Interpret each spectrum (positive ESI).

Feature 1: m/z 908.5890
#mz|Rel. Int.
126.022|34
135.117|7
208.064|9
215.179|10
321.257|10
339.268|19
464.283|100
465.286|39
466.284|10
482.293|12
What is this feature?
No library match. No formula scored well. Low-mass fragments fit 135.117 C10H15+. tR 246 s.

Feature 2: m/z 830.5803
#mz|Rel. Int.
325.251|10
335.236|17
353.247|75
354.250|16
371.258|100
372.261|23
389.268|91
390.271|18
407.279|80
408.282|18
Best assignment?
[2M+NH4]+ of C24H38O5; probably 3-Dehydrocholic acid, CC(CCC(=O)O)C1CCC2C3C(O)CC4CC(=O)CCC4(C)C3CC(O)C12C or a near isomer. Likely class: Steroids and steroid derivatives. This ion alone may not settle the call. tR 246 s.
Fragment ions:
  m/z 325.251 C23H33O+
  m/z 335.236 C24H31O+
  m/z 353.247 C24H33O2+
  m/z 371.258 C24H35O3+
  m/z 389.268 C24H37O4+
  m/z 407.279 C24H39O5+

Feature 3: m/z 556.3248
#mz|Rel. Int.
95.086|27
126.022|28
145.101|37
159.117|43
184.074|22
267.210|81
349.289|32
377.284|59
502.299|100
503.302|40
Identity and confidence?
Ion formula probably C29H50NO7S+. tR 248 s.
Fragment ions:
  m/z 95.086 C7H11+
  m/z 126.022 C2H8NO3S+
  m/z 145.101 C11H13+
  m/z 159.117 C12H15+
  m/z 267.210 C20H27+
  m/z 349.289 C26H37+
  m/z 377.284 C27H37O+ (loss of C2H13NO6S)
  m/z 502.299 C29H44NO4S+ (loss of 3 H2O)

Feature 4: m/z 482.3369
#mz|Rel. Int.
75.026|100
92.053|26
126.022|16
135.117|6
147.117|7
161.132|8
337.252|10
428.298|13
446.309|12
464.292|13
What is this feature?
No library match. No formula scored well. Low-mass fragments fit 161.132 C12H17+, 147.117 C11H15+, 135.117 C10H15+. tR 250 s.

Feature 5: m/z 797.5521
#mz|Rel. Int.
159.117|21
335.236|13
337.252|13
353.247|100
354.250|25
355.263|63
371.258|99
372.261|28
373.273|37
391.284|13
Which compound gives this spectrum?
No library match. No formula scored well. Low-mass fragments fit 159.117 C12H15+. tR 252 s.

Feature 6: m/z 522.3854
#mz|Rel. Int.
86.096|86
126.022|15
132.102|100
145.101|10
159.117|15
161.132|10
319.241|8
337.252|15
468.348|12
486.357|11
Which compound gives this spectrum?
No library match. No formula scored well. Low-mass fragments fit 161.132 C12H17+, 159.117 C12H15+, 145.101 C11H13+, 86.096 C5H12N+. Commonly read as 86.096 (leucine or isoleucine immonium), though other structures fit. tR 253 s.

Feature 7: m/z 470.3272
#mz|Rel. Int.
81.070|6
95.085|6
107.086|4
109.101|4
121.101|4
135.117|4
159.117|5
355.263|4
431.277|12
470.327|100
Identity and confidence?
Ion formula probably C29H44NO4+. This ion alone may not settle the call. tR 254 s.
Fragment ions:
  m/z 81.070 C6H9+
  m/z 95.085 C7H11+
  m/z 107.086 C8H11+
  m/z 109.101 C8H13+
  m/z 121.101 C9H13+
  m/z 135.117 C10H15+
  m/z 159.117 C12H15+
  m/z 355.263 C24H35O2+ (loss of C5H9NO2)
  m/z 470.327 C29H44NO4+ (precursor)

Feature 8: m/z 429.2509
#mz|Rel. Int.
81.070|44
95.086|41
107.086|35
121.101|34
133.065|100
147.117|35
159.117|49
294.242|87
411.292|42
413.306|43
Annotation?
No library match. No formula scored well. Low-mass fragments fit 159.117 C12H15+, 147.117 C11H15+, 121.101 C9H13+, 107.086 C8H11+, 95.086 C7H11+, 81.070 C6H9+. tR 254 s.

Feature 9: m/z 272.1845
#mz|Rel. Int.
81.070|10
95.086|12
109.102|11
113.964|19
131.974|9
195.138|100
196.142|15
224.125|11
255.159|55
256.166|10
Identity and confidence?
Ion C14H26NO4+, likely [M+NH4]+ of C14H22O4; structure open. tR 257 s.
Fragment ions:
  m/z 81.070 C6H9+ (loss of C8H17NO4)
  m/z 95.086 C7H11+ (loss of C7H15NO4)
  m/z 109.102 C8H13+ (loss of C6H13NO4)
  m/z 195.138 C12H19O2+ (loss of C2H7NO2)
  m/z 255.159 C14H23O4+ (loss of NH3)

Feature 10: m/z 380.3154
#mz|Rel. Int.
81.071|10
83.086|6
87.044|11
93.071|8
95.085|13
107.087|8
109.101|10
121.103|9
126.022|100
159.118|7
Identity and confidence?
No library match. No formula scored well. Low-mass fragments fit 109.101 C8H13+, 107.087 C8H11+, 95.085 C7H11+, 93.071 C7H9+, 87.044 C4H7O2+, 83.086 C6H11+, 81.071 C6H9+. tR 257 s.

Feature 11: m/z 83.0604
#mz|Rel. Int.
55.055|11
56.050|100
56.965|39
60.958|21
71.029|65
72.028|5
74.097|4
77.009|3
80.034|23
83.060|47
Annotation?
The ion is C4H7N2+. This scan alone may not settle the call. tR 258 s.

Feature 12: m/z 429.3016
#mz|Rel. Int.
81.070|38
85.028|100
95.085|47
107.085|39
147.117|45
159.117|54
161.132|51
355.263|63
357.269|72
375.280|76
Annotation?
Ion formula probably C27H41O4+. This scan alone may not settle the call. tR 259 s.
Fragment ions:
  m/z 81.070 C6H9+
  m/z 85.028 C4H5O2+
  m/z 95.085 C7H11+
  m/z 107.085 C8H11+
  m/z 147.117 C11H15+
  m/z 159.117 C12H15+
  m/z 161.132 C12H17+
  m/z 355.263 C24H35O2+ (loss of C3H6O2)

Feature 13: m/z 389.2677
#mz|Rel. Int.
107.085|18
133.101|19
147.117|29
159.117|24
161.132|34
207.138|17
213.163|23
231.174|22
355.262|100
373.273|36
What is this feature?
The ion is C24H37O4+. Likely class: Steroids and steroid derivatives. tR 261 s.
Fragment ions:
  m/z 107.085 C8H11+
  m/z 133.101 C10H13+
  m/z 147.117 C11H15+
  m/z 159.117 C12H15+
  m/z 161.132 C12H17+
  m/z 207.138 C13H19O2+ (loss of C11H18O2)
  m/z 213.163 C16H21+ (loss of C8H16O4)
  m/z 231.174 C16H23O+ (loss of C8H14O3)

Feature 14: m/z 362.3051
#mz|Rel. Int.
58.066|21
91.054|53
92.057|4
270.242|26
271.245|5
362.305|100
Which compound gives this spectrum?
[M]+ of C23H40NO2; probably C[N+](C)(CCCCCCCCCCCCCC(=O)O)Cc1ccccc1 or a near isomer. tR 264 s.
Possible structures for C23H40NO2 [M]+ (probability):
  C[N+](C)(CCCCCCCCCCCCCC(=O)O)Cc1ccccc1 0.77
  not listed 0.23
Fragment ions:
  m/z 58.066 C3H8N+
  m/z 91.054 C7H7+
  m/z 270.242 C16H32NO2+ (loss of C7H8)
  m/z 362.305 C23H40NO2+ (precursor)

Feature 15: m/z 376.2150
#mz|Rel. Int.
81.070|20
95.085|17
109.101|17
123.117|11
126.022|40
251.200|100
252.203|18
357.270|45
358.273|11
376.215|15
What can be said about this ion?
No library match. No formula scored well. Low-mass fragments fit 123.117 C9H15+, 109.101 C8H13+, 95.085 C7H11+, 81.070 C6H9+. tR 264 s.

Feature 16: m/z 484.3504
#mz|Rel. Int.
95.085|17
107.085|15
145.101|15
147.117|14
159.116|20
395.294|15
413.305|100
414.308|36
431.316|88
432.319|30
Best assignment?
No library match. No formula scored well. Low-mass fragments fit 159.116 C12H15+, 147.117 C11H15+, 145.101 C11H13+, 107.085 C8H11+, 95.085 C7H11+. tR 265 s.

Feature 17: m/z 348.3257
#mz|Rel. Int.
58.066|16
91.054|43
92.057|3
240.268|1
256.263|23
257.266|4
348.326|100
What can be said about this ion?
Ion C23H42NO+, likely [M]+ of C23H42NO; structure open. tR 265 s.
Possible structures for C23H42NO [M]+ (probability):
  CCCCCCCCCCCCC(O)C[N+](C)(C)Cc1ccccc1 (in silico) 0.16
  not listed 0.84
Fragment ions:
  m/z 58.066 C3H8N+
  m/z 91.054 C7H7+
  m/z 256.263 C16H34NO+ (loss of C7H8)
  m/z 348.326 C23H42NO+ (precursor)

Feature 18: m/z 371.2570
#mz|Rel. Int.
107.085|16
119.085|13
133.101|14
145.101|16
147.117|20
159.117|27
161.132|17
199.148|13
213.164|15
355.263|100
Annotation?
The ion is C24H35O3+. Likely class: Steroids and steroid derivatives. tR 266 s.
Fragment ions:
  m/z 107.085 C8H11+
  m/z 119.085 C9H11+
  m/z 133.101 C10H13+
  m/z 145.101 C11H13+
  m/z 147.117 C11H15+
  m/z 159.117 C12H15+
  m/z 161.132 C12H17+
  m/z 199.148 C15H19+ (loss of C9H16O3)
  m/z 213.164 C16H21+ (loss of C8H14O3)

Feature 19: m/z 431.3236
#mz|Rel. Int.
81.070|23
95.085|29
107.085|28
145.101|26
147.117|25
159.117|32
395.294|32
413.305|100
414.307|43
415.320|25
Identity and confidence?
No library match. No formula scored well. Low-mass fragments fit 159.117 C12H15+, 147.117 C11H15+, 145.101 C11H13+, 107.085 C8H11+, 95.085 C7H11+, 81.070 C6H9+. tR 266 s.

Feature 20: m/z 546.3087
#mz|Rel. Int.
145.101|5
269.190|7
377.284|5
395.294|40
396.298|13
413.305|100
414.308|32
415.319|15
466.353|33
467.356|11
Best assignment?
Ion formula probably C27H48NO8S+. This scan alone may not settle the call. tR 267 s.
Fragment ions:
  m/z 145.101 C11H13+
  m/z 269.190 C19H25O+
  m/z 413.305 C24H45O3S+ (loss of C3H3NO5)
  m/z 466.353 C27H48NO5+ (loss of SO3)

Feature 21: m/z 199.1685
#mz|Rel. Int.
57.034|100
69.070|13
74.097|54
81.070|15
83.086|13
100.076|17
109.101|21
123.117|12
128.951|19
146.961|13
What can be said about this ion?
Ion C12H23O2+, likely [M+H]+ of C12H22O2; structure open. tR 267 s.
Fragment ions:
  m/z 57.034 C3H5O+ (loss of C9H18O)
  m/z 69.070 C5H9+ (loss of C7H14O2)
  m/z 81.070 C6H9+ (loss of C6H14O2)
  m/z 83.086 C6H11+ (loss of C6H12O2)
  m/z 109.101 C8H13+ (loss of C4H10O2)
  m/z 123.117 C9H15+ (loss of C3H8O2)

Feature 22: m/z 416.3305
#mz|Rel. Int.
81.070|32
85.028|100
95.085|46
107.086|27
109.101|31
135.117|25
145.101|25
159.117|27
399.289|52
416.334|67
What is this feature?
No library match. No formula scored well. Low-mass fragments fit 159.117 C12H15+, 145.101 C11H13+, 135.117 C10H15+, 109.101 C8H13+, 107.086 C8H11+, 95.085 C7H11+, 85.028 C4H5O2+, 81.070 C6H9+. tR 267 s.

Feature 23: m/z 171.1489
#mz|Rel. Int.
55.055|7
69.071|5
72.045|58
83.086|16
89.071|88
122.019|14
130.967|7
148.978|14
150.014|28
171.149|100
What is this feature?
[M+H]+ of C9H18N2O; best candidate, uncertain: 3-Cyclohexyl-1,1-dimethylurea, CN(C)C(=O)NC1CCCCC1. tR 268 s.
Possible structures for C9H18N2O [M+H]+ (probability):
  3-Cyclohexyl-1,1-dimethylurea, CN(C)C(=O)NC1CCCCC1 0.63
  not listed 0.37
Fragment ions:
  m/z 55.055 C4H7+ (loss of C5H12N2O)
  m/z 69.071 C5H9+ (loss of C4H10N2O)
  m/z 72.045 C3H6NO+ (loss of C6H13N)
  m/z 83.086 C6H11+ (loss of C3H8N2O)
  m/z 89.071 C3H9N2O+ (loss of C6H10)
  m/z 171.149 C9H19N2O+ (precursor)

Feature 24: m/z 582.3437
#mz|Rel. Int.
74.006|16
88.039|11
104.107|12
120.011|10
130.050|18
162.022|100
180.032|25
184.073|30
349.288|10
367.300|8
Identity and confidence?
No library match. Formula candidates: C31H52NO7S+ (100% of fragment height). Low-mass fragments fit 130.050 C5H8NO3+, 104.107 C5H14NO+, 88.039 C3H6NO2+. tR 268 s.

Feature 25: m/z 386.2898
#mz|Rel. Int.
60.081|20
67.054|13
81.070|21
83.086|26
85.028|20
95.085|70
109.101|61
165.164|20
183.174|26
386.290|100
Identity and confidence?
Ion C21H40NO5+, likely [M+H]+ of C21H39NO5; structure open. tR 269 s.
Fragment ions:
  m/z 60.081 C3H10N+
  m/z 67.054 C5H7+
  m/z 81.070 C6H9+
  m/z 83.086 C6H11+
  m/z 85.028 C4H5O2+
  m/z 95.085 C7H11+
  m/z 109.101 C8H13+
  m/z 165.164 C12H21+
  m/z 183.174 C12H23O+
  m/z 386.290 C21H40NO5+ (precursor)

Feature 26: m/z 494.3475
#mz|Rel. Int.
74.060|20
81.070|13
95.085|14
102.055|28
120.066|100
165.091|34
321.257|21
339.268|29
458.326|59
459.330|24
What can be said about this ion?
[M+H]+ of C28H47NO6; probably Thr-UDCA, CC(O)C(NC(=O)CCC(C)C1CCC2C3C(O)CC4CC(O)CCC4(C)C3CCC12C)C(=O)O or a near isomer. tR 270 s.
Fragment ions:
  m/z 74.060 C3H8NO+
  m/z 81.070 C6H9+
  m/z 95.085 C7H11+
  m/z 102.055 C4H8NO2+
  m/z 120.066 C4H10NO3+
  m/z 165.091 C10H13O2+
  m/z 458.326 C28H44NO4+ (loss of 2 H2O)

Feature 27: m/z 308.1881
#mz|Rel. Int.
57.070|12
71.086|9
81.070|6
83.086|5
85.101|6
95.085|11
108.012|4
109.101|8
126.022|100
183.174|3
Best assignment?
Ion C14H30NO4S+, likely [M+H]+ of C14H29NO4S; structure open. Likely class: Fatty Acyls. tR 271 s.
Possible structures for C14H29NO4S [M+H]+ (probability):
  Tau-C12:0, CCCCCCCCCCCC(=O)NCCS(=O)(=O)O 0.20
  not listed 0.80
Fragment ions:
  m/z 57.070 C4H9+
  m/z 71.086 C5H11+
  m/z 81.070 C6H9+
  m/z 83.086 C6H11+
  m/z 85.101 C6H13+
  m/z 95.085 C7H11+
  m/z 109.101 C8H13+ (loss of C6H17NO4S)
  m/z 126.022 C2H8NO3S+ (loss of C12H22O)

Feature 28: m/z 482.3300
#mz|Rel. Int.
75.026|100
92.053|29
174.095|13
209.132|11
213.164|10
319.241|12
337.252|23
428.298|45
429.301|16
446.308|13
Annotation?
[M+H]+ of C27H47NO4S; a weak lead is CSCCNC(=O)CCC(C)C1CCC2C3C(O)CC4CC(O)CCC4(C)C3CC(O)C12C or something close to it. tR 271 s.
Possible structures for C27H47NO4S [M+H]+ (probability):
  CSCCNC(=O)CCC(C)C1CCC2C3C(O)CC4CC(O)CCC4(C)C3CC(O)C12C 0.40
  CSCCNC(=O)CCC(C)C1CCC2C3C(O)C(O)C4CC(O)CCC4(C)C3CCC12C 0.13
  not listed 0.47
Fragment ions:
  m/z 75.026 C3H7S+
  m/z 92.053 C3H10NS+
  m/z 174.095 C8H16NOS+
  m/z 209.132 C16H17+
  m/z 213.164 C16H21+
  m/z 319.241 C24H31+ (loss of C3H17NO4S)
  m/z 337.252 C24H33O+ (loss of C3H15NO3S)
  m/z 428.298 C27H42NOS+ (loss of 3 H2O)
  m/z 446.308 C27H44NO2S+ (loss of 2 H2O)

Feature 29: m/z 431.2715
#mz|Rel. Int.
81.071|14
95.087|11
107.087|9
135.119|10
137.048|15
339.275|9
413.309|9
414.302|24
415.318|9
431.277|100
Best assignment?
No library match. No formula scored well. Low-mass fragments fit 95.087 C7H11+, 81.071 C6H9+. tR 272 s.

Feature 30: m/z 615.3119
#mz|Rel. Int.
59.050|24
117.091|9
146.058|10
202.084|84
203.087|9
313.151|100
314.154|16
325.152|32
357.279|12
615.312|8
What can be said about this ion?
[M+Na]+ of C33H44N4O6; best candidate, uncertain: Urobilinogen, CCC1=C(C)C(Cc2[nH]c(Cc3[nH]c(CC4NC(=O)C(C)=C4CC)c(C)c3CCC(=O)O)c(CCC(=O)O)c2C)NC1=O. tR 272 s.
Possible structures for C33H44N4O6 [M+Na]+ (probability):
  Urobilinogen, CCC1=C(C)C(Cc2[nH]c(Cc3[nH]c(CC4NC(=O)C(C)=C4CC)c(C)c3CCC(=O)O)c(CCC(=O)O)c2C)NC1=O 0.54
  CCC1=C(C)C(Cc2[nH]c(Cc3[nH]c(CC4NC(=O)C(CC)=C4C)c(C)c3CCC(=O)O)c(CCC(=O)O)c2C)NC1=O 0.16
  not listed 0.30
Fragment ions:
  m/z 59.050 C3H7O+
  m/z 117.091 C6H13O2+
  m/z 146.058 C7H9NNaO+
  m/z 202.084 C10H13NNaO2+
  m/z 615.312 C33H44N4NaO6+ (precursor)

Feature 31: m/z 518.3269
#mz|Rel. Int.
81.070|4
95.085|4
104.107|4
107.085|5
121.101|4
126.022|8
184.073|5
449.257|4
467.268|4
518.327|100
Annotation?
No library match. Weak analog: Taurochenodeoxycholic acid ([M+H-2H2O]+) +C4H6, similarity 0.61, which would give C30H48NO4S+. Formula candidates: C26H49NO7P+ (94% of fragment height). Low-mass fragments fit 121.101 C9H13+, 107.085 C8H11+, 104.107 C5H14NO+, 95.085 C7H11+, 81.070 C6H9+. Commonly read as 104.107 (choline), though other structures fit. tR 272 s.

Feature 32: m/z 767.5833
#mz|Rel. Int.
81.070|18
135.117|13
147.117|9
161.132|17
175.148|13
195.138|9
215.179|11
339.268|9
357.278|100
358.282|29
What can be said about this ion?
[M+H]+ of C48H78O7; a weak lead is CC(CCC(=O)OC1CCC2(C)C(CCC3C2CC(O)C2(C)C(C(C)CCC(=O)O)CCC32)C1)C1CCC2C3CCC4CC(O)CCC4(C)C3CC(O)C12C or something close to it. tR 273 s.
Fragment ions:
  m/z 81.070 C6H9+
  m/z 135.117 C10H15+
  m/z 147.117 C11H15+
  m/z 161.132 C12H17+
  m/z 175.148 C13H19+
  m/z 195.138 C12H19O2+
  m/z 215.179 C16H23+
  m/z 339.268 C24H35O+
  m/z 357.278 C24H37O2+

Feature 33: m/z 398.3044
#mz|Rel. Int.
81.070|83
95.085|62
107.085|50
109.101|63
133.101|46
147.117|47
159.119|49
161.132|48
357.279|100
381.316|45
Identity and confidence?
Ion formula probably C26H40NO2+. tR 273 s.
Fragment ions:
  m/z 81.070 C6H9+
  m/z 95.085 C7H11+
  m/z 107.085 C8H11+
  m/z 109.101 C8H13+
  m/z 133.101 C10H13+
  m/z 147.117 C11H15+
  m/z 161.132 C12H17+
  m/z 357.279 C24H37O2+ (loss of C2H3N)

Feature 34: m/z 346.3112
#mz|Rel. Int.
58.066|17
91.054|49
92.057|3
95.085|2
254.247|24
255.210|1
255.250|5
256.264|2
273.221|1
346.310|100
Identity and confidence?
[M]+ of C23H40NO; a weak lead is CC(=O)CCCCCCCCCCCC[N+](C)(C)Cc1ccccc1 or something close to it. Likely class: Benzene and substituted derivatives. tR 274 s.
Possible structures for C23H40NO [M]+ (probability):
  CC(=O)CCCCCCCCCCCC[N+](C)(C)Cc1ccccc1 0.70
  not listed 0.30
Fragment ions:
  m/z 58.066 C3H8N+
  m/z 91.054 C7H7+
  m/z 254.247 C16H32NO+ (loss of C7H8)
  m/z 346.310 C23H40NO+ (precursor)

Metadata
Species: Mus musculus
Mass spectrometer: Q-Exactive
Study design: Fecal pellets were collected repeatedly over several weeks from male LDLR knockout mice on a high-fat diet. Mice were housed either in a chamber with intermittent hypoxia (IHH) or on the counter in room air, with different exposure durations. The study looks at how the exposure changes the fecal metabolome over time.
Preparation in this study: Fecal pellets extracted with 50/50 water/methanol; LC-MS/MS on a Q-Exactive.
Cage: 11
Treatment: room air control
Dose: 4 weeks
Time: collection 8
Extract: 50/50 water/methanol
Genotype: LDLR knockout
Setting: On counter
Material: feces
Latitude and longitude as deposited: 32.84 N, 117.26 W
Medium: high-fat diet
Study: Mouse Fecal Metabolites
Repository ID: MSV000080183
